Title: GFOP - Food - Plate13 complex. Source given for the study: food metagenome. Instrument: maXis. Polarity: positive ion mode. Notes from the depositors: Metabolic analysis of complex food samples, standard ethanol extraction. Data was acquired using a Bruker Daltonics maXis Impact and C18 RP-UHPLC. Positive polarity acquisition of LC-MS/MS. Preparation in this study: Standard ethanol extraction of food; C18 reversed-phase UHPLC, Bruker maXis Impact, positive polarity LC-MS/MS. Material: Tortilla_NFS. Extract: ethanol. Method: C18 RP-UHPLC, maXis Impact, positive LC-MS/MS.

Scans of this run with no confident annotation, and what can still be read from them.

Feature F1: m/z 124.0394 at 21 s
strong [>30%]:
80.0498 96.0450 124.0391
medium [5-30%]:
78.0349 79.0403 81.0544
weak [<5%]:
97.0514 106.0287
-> Precursor loses CO to 96.0450, CO2 to 80.0498, CH2O2 to 78.0349. Main product ions: 106.0287 C6H4NO+, 96.0450 C5H6NO+, 80.0498 C5H6N+, 78.0349 C5H4N+. Likely nicotinic acid, O=C(O)c1cccnc1 (C6H5NO2, [M+H]+). Likely class: Pyridines and derivatives.
Chance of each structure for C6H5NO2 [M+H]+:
- 0.89 nicotinic acid, O=C(O)c1cccnc1
- 0.11 not listed

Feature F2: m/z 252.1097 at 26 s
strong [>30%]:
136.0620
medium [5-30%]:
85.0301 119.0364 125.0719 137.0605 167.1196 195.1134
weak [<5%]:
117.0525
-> [M+H]+ of C10H13N5O3; a weak lead is Deoxyadenosine, Nc1ncnc2c1ncn2C1CC(O)C(CO)O1 or something close to it.
Chance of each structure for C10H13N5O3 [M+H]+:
- 0.41 Deoxyadenosine, Nc1ncnc2c1ncn2C1CC(O)C(CO)O1
- 0.06 5'-deoxyadenosine, CC1OC(n2cnc3c(N)ncnc32)C(O)C1O
- 0.05 cordycepin, Nc1ncnc2c1ncn2C1OC(CO)CC1O
- 0.48 not listed

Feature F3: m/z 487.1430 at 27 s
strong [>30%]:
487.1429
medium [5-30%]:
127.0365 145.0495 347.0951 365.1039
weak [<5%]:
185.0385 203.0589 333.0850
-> Assigned ions: 347.0951 C12H20NaO10+, 145.0495 C6H9O4+, 127.0365 C4H8NaO3+. Best ion formula, uncertain: C19H28NaO13+. Likely class: Organooxygen compounds.

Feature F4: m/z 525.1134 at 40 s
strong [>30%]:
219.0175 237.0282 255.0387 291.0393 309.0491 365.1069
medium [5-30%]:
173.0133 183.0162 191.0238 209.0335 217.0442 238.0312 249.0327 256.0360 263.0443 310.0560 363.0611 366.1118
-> Precursor loses C6H10O5 to 363.0611. No formula scored well. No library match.

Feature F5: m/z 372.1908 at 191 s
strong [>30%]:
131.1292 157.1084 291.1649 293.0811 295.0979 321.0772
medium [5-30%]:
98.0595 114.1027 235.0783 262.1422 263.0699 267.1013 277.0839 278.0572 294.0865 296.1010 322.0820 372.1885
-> By mass alone: 157.1084 C6H13N4O+, 131.1292 C5H15N4+, 114.1027 C5H12N3+. No formula scored well. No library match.

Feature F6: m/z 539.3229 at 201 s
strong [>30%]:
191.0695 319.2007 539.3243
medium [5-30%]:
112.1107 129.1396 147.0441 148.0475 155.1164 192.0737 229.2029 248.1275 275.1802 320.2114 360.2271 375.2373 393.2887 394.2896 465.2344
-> Peaks explained: 320.2114 C21H26N3+, 275.1802 C21H23+, 229.2029 C11H25N4O+, 147.0441 C9H7O2+, 129.1396 C7H17N2+. Ion C30H43N4O5+, likely [M+H]+ of C30H42N4O5; structure open.
Chance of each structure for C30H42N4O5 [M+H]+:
- 0.13 COc1ccc(C=CC(=O)N2CCCCNCCCNC(c3ccc(O)cc3)CC(=O)NCCC2)cc1OC (in silico)
- 0.87 not listed

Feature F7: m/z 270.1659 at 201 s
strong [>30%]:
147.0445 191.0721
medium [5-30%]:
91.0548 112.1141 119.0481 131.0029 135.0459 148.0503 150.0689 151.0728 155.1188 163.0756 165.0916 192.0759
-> By mass alone: 91.0548 C7H7+. No formula scored well. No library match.

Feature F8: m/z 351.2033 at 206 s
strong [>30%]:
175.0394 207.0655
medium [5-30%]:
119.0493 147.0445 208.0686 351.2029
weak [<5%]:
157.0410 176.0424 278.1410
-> Fragments: 207.0655 C11H11O4+, 175.0394 C10H7O3+, 147.0445 C9H7O2+, 119.0493 C8H7O+. Ion C17H27N4O4+, likely [M+H]+ of C17H26N4O4; structure open. Likely class: Cinnamic acids and derivatives.
Chance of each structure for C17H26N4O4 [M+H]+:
- 0.11 CNC(=N)NCCCCNC(=O)C=Cc1cc(OC)c(O)c(OC)c1 (in silico)
- 0.89 not listed

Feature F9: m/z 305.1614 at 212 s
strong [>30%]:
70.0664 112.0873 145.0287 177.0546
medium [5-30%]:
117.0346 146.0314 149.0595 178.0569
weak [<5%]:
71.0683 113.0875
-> Main product ions: 177.0546 C10H9O3+, 149.0595 C9H9O2+, 145.0287 C9H5O2+, 117.0346 C8H5O+, 112.0873 C5H10N3+. Ion C15H21N4O3+, likely [M+H]+ of C15H20N4O3; structure open. Likely class: Cinnamic acids and derivatives.
Chance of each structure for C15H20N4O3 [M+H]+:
- 0.17 COc1cc(C=CC(=O)NC2CCCN2C(=N)N)ccc1O (in silico)
- 0.06 COc1ccc(C=CC(=O)NC2CCCN2C(=N)N)cc1O
- 0.77 not listed

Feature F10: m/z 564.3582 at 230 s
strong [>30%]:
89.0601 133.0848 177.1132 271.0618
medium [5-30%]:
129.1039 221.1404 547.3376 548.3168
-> Main product ions: 177.1132 C8H17O4+, 89.0601 C4H9O2+. Ion formula C24H54NO13+; adduct and structure open.

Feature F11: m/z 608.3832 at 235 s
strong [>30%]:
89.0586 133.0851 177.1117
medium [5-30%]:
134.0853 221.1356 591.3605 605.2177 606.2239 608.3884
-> Ion formula C26H58NO14+; adduct and structure open. This scan alone may not settle the call.

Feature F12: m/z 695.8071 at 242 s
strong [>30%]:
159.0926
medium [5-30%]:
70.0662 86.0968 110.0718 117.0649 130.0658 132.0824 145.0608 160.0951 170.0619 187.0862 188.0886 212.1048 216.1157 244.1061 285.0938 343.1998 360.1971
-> By mass alone: 145.0608 C5H9N2O3+, 130.0658 C9H8N+, 110.0718 C5H8N3+, 86.0968 C5H12N+. No formula scored well. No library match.

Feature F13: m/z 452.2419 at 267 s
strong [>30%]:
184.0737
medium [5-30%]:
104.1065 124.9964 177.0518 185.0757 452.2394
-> Main product ions: 184.0737 C5H15NO4P+, 104.1065 C5H14NO+. A weak lead: LPC 12:2;O, C20H38NO8P, [M+H]+.

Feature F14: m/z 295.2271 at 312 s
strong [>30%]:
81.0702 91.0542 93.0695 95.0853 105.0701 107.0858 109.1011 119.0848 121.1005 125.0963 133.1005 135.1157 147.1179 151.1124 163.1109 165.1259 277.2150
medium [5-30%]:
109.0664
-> A weak lead: FA 18:3;O, C18H30O3, [M+H]+. This scan alone may not settle the call.

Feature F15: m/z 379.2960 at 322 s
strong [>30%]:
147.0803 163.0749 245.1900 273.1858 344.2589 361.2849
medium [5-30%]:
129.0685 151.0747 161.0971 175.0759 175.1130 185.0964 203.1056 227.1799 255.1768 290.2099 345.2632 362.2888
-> Precursor loses H2O to 361.2849, H2O + NH3 to 344.2589. Peaks explained: 361.2849 C22H37N2O2+, 344.2589 C22H34NO2+, 245.1900 C17H25O+, 175.0759 C11H11O2+, 163.0749 C10H11O2+, 147.0803 C10H11O+. Best ion formula, uncertain: C22H39N2O3+.

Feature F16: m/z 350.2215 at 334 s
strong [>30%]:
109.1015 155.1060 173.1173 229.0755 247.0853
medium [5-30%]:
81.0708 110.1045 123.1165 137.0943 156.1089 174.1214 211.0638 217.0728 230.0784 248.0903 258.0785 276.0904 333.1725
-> By mass alone: 173.1173 C9H17O3+, 123.1165 C9H15+, 109.1015 C8H13+. No formula scored well. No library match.

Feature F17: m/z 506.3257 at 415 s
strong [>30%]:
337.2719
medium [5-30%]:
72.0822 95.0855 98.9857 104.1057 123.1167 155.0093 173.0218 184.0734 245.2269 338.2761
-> By mass alone: 123.1167 C9H15+, 95.0855 C7H11+. No formula scored well. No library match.

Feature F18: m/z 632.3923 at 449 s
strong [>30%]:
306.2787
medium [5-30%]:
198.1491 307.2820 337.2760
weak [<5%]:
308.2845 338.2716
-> Fragment formulas: 306.2787 C20H36NO+, 198.1491 C11H20NO2+. Best ion formula, uncertain: C32H59NO9P+.
Chance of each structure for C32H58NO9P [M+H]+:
- 0.11 CCCCCC=CCC=CCCCCCCCC(=O)NCCOP(=O)(O)OCC(COC(=O)CC)OC(=O)CCCCC
- 0.07 CCCCCC=CCC=CCCCCCCCC(=O)NCCOP(=O)(O)OCC(COC(=O)CCCCC)OC(=O)CC
- 0.82 not listed

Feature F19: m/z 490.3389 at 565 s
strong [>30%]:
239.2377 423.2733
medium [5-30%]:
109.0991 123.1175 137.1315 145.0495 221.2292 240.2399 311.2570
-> By mass alone: 123.1175 C9H15+. Candidate ion formulas, none certain: C25H48NO8+ (score 0.40, explains 59%). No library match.

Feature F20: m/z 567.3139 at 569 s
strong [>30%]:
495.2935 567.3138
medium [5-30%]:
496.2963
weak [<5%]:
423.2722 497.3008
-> Best ion formula, uncertain: C28H48NaO10+. This ion alone may not settle the call.

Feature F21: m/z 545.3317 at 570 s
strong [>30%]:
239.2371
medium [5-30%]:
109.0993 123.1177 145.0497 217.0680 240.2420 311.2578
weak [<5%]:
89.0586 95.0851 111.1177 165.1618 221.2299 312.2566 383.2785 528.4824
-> Fragments: 311.2578 C19H35O3+, 239.2371 C16H31O+, 145.0497 C6H9O4+, 123.1177 C9H15+. Best ion formula, uncertain: C28H49O10+.
Chance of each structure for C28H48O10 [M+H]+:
- 0.13 CCCCCCCCCCCCCCCC(=O)OC(C)C(=O)OC(C)C(=O)OC(C)C(=O)OC(C)C(=O)O (in silico)
- 0.87 not listed

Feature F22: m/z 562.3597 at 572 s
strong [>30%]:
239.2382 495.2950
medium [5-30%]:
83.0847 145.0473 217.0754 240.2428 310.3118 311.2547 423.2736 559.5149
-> Best ion formula, uncertain: C28H52NO10+. This ion alone may not settle the call.

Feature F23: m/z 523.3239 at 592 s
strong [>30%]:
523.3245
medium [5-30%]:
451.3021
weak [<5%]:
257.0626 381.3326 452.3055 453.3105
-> Assigned ions: 451.3021 C24H44NaO6+, 257.0626 C9H14NaO7+. Ion C27H48NaO8+, likely [M+Na]+ of C27H48O8; structure open.

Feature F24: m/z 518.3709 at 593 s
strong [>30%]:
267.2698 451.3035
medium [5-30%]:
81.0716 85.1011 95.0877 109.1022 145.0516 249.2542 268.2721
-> Best ion formula, uncertain: C27H52NO8+. This ion alone may not settle the call.

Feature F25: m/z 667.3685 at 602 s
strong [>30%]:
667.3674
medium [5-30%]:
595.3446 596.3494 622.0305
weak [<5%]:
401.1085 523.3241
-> Main product ions: 595.3446 C30H52NaO10+, 523.3241 C27H48NaO8+, 401.1085 C17H21O11+. Best ion formula, uncertain: C33H56NaO12+.
Chance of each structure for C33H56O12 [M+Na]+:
- 0.11 CCCCCCCCCCCCCCCCCC(=O)OC(C)C(=O)OC(C)C(=O)OC(C)C(=O)OC(C)C(=O)OC(C)C(=O)O
- 0.89 not listed

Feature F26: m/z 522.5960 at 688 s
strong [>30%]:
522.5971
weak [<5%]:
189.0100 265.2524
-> Best ion formula, uncertain: C36H76N+. This scan alone may not settle the call.
